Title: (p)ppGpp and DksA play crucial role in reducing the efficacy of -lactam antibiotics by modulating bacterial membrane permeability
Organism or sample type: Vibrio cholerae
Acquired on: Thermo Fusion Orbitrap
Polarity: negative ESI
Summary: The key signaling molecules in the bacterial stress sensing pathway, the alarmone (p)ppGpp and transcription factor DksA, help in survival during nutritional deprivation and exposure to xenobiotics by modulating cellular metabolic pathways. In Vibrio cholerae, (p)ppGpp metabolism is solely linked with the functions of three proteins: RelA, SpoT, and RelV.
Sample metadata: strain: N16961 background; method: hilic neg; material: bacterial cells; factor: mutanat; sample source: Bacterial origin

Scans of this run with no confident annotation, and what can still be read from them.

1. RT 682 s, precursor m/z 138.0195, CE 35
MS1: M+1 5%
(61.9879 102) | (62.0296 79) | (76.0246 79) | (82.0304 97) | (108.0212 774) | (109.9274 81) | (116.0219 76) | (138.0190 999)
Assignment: Ion formula C6H4NO3-; adduct and structure open. This scan alone may not settle the call.

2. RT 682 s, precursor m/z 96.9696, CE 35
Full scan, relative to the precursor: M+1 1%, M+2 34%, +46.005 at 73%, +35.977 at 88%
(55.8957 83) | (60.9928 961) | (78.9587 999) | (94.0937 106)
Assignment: Likely formula CH3ClO3 ([M-H]-, ion CH2ClO3-). This scan alone may not settle the call.
Possible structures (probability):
- chloromethanetriol, OC(O)(O)Cl as [M-H]- 0.28
- Carbonic acid, O=C(O)O as [M+Cl]- 0.04
- something else 0.68
Annotated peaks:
- 60.9928 = CHO3-
- 78.9587 = CClO2-

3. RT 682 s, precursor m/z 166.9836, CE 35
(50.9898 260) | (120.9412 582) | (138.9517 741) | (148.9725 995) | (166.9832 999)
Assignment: Likely inorganic or metal-containing ion.

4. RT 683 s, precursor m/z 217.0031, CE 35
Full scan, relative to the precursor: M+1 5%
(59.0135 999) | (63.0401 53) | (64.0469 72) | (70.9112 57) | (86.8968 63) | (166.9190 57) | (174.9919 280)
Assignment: Neutral losses: C2H2O to 174.9919. Formula candidates: C4H11O6P2- (score 0.09, explains 36%).

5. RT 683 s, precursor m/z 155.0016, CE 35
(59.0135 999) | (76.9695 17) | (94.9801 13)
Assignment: Best ion formula, uncertain: C3H7O5S-. The call may need more than this one scan.
Possible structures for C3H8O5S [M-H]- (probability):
- LLQ, O=S(=O)(O)CC(O)CO 0.45
- 2,2-dihydroxypropane-1-sulfonic acid, CC(O)(O)CS(=O)(=O)O 0.03
- something else 0.52
Annotated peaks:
- 59.0135 = C2H3O2-

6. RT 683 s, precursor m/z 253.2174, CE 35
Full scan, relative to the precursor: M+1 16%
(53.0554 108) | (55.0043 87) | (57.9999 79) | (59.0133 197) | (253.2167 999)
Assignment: Best ion formula, uncertain: C16H29O2-.

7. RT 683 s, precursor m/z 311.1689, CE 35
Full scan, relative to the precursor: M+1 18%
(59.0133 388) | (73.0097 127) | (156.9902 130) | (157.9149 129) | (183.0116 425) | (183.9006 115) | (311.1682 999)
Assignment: Likely formula C17H28O3S ([M-H]-, ion C17H27O3S-). This scan alone may not settle the call.
Possible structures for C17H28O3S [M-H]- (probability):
- 4-undecan-3-ylbenzenesulfonic acid, CCCCCCCCC(CC)c1ccc(S(=O)(=O)O)cc1 0.05
- C11-LAS, CCCCCCC(CCCC)c1ccc(S(=O)(=O)O)cc1 0.05
- 4-undecan-4-ylbenzenesulfonic acid, CCCCCCCC(CCC)c1ccc(S(=O)(=O)O)cc1 (in silico) 0.03
- 4-undecylbenzenesulfonic acid, CCCCCCCCCCCc1ccc(S(=O)(=O)O)cc1 0.03
- something else 0.84
Annotated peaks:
- 59.0133 = C2H3O2-
- 183.0116 = C8H7O3S-
- 311.1682 = C17H27O3S- precursor

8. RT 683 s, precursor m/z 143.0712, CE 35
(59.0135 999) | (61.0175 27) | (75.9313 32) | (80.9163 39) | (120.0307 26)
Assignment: Likely formula C7H12O3 ([M-H]-, ion C7H11O3-). The spectrum may be mixed.
Annotated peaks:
- 59.0135 = C2H3O2-

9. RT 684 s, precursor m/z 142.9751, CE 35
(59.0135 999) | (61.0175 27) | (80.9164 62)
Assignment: Best ion formula, uncertain: C2H4ClO5-. Another ion of the same compound would help confirm this. The spectrum may be mixed.

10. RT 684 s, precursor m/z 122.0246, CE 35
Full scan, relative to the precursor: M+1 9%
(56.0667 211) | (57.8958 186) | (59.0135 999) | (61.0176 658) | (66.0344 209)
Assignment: Ion formula C6H4NO2-; adduct and structure open. This scan alone may not settle the call.

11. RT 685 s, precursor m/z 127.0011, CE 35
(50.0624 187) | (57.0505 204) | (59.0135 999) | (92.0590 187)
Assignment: Best ion formula, uncertain: C3H4NaO4-. Another ion of the same compound would help confirm this.
Annotated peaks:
- 59.0135 = C2H3O2-

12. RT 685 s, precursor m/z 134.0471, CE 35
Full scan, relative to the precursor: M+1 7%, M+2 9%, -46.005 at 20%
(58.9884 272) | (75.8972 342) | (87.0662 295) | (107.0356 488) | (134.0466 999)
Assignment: Best ion formula, uncertain: C5H4N5-. This scan alone may not settle the call.

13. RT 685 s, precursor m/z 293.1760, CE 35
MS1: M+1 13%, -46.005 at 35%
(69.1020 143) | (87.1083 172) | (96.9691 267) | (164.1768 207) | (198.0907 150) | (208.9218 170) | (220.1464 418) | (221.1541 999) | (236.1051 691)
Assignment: Ion formula C17H25O4-; adduct and structure open. This scan alone may not settle the call.
Annotated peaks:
- 220.1464 = C14H20O2-•
- 221.1541 = C14H21O2-
- 236.1051 = C13H16O4-•

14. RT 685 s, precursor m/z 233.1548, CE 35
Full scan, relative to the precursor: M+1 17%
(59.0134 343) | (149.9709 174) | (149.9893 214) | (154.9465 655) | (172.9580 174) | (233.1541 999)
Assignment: Best ion formula, uncertain: C15H21O2-.

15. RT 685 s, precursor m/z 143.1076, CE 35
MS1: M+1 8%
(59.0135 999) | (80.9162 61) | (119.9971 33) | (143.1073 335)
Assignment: Likely formula C8H16O2 ([M-H]-, ion C8H15O2-).
Possible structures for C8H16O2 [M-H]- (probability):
- Hexyl acetate, CCCCCCOC(C)=O 0.25
- something else 0.75
Annotated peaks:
- 59.0135 = C2H3O2-
- 143.1073 = C8H15O2- precursor

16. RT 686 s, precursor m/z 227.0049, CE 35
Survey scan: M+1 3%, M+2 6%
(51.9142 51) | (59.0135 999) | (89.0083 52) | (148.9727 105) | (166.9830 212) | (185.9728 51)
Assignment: Neutral losses: C2H4O2 to 166.9830. Formula candidates: C8H8N2O2PS- (score 0.10, explains 59%).

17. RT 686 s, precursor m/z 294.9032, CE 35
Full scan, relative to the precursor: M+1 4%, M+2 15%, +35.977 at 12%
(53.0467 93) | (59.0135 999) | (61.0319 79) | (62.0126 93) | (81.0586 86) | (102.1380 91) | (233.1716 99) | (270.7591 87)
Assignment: Reads as salt cluster ion (C4H6O8ClK2-). This scan alone may not settle the call.

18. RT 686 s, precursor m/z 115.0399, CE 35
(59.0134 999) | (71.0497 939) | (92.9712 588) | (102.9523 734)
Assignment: Best ion formula, uncertain: C5H7O3-. The spectrum may be mixed.
Annotated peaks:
- 59.0134 = C2H3O2-
- 71.0497 = C4H7O-

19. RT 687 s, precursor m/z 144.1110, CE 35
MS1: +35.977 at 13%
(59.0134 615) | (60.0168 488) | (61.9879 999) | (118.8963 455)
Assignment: Best ion formula, uncertain: C8H15O2-. What was isolated is the M+1 isotope of that ion.

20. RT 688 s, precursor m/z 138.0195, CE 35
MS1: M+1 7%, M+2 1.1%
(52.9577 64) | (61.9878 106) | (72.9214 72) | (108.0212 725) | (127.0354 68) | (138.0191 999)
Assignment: Ion formula C6H4NO3-; adduct and structure open.

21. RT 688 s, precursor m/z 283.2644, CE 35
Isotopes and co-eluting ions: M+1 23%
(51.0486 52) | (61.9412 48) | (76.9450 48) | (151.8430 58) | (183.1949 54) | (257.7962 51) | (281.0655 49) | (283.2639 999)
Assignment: Best ion formula, uncertain: C18H35O2-.

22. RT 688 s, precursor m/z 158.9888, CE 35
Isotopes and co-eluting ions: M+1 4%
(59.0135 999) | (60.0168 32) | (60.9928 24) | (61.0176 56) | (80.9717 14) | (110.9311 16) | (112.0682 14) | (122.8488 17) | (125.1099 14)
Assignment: Formula candidates: C3H8ClO3S- (score 0.09, explains 59%).

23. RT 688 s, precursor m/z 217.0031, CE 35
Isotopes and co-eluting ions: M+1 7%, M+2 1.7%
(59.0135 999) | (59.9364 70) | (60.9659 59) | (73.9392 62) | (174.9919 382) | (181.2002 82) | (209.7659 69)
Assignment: Neutral losses: C2H2O to 174.9919.

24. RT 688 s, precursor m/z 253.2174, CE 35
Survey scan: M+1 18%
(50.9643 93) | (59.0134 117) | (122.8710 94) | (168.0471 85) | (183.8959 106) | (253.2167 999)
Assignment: Best ion formula, uncertain: C16H29O2-.

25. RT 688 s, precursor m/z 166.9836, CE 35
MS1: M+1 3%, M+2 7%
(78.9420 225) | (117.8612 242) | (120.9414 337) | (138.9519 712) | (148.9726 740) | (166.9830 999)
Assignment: Likely inorganic or metal-containing ion.

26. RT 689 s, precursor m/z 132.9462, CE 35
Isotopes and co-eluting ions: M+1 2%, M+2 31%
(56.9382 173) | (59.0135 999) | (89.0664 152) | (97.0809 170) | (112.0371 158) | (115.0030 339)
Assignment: No annotation.

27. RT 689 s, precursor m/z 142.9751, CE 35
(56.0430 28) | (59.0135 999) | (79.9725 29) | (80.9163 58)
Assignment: Best ion formula, uncertain: C2H4ClO5-. Another ion of the same compound would help confirm this. The spectrum may be mixed.

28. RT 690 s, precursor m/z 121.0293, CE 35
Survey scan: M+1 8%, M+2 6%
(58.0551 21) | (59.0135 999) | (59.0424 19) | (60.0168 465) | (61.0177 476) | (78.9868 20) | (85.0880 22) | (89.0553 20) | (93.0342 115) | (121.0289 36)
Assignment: Likely formula C7H6O2 ([M-H]-, ion C7H5O2-).

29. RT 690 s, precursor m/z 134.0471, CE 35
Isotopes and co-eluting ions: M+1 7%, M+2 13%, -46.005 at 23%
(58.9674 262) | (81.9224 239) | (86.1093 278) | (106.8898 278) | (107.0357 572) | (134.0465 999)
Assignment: Ion formula C5H4N5-; adduct and structure open. This scan alone may not settle the call.

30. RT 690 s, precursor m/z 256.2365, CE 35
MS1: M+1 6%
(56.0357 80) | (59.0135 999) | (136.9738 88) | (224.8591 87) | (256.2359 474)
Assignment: Likely formula C16H32O2 ([M-H]-, ion C16H31O2-). What was isolated is the M+1 isotope of that ion.
